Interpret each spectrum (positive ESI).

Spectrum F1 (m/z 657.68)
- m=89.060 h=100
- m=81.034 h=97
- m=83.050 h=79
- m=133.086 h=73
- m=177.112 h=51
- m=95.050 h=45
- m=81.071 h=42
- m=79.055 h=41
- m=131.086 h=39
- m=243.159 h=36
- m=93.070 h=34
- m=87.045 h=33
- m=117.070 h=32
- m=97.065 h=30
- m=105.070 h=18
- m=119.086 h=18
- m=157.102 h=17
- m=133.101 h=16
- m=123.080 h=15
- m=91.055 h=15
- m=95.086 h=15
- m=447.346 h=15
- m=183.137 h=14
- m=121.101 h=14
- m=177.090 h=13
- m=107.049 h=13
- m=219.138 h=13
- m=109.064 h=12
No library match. No formula scored well. Low-mass fragments fit 157.102 C12H13+, 131.086 C10H11+, 121.101 C9H13+, 119.086 C9H11+, 117.070 C9H9+, 105.070 C8H9+, 97.065 C6H9O+, 95.086 C7H11+, 95.050 C6H7O+, 93.070 C7H9+, 91.055 C7H7+, 89.060 C4H9O2+, 87.045 C4H7O2+, 83.050 C5H7O+, 81.071 C6H9+, 81.034 C5H5O+, 79.055 C6H7+. tR 5.0 min.

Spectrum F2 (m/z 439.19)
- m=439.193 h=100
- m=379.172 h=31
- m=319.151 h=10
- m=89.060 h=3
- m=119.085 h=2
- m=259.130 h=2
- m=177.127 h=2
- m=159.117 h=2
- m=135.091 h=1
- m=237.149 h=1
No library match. No formula scored well. Low-mass fragments fit 159.117 C12H15+, 119.085 C9H11+, 89.060 C4H9O2+. tR 5.0 min.

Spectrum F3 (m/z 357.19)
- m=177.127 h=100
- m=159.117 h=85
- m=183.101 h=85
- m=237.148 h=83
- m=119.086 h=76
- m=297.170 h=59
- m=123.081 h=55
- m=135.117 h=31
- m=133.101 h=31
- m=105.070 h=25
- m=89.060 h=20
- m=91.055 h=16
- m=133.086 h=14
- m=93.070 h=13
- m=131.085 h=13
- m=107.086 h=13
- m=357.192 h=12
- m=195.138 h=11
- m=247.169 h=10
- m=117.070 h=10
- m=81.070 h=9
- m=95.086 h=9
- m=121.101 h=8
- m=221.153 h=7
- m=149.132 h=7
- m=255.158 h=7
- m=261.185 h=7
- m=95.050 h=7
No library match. No formula scored well. Low-mass fragments fit 159.117 C12H15+, 149.132 C11H17+, 135.117 C10H15+, 131.085 C10H11+, 121.101 C9H13+, 119.086 C9H11+, 117.070 C9H9+, 107.086 C8H11+, 105.070 C8H9+, 95.086 C7H11+, 95.050 C6H7O+, 93.070 C7H9+, 91.055 C7H7+, 89.060 C4H9O2+, 81.070 C6H9+. tR 5.0 min.

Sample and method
Organism or sample type: Homo sapiens
MS platform: Q Exactive
Study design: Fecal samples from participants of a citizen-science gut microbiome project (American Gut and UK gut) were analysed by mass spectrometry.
Material: feces
Method: Q Exactive
Data set: AMG SeedGrant
Keywords: fecal, American gut, uk gut
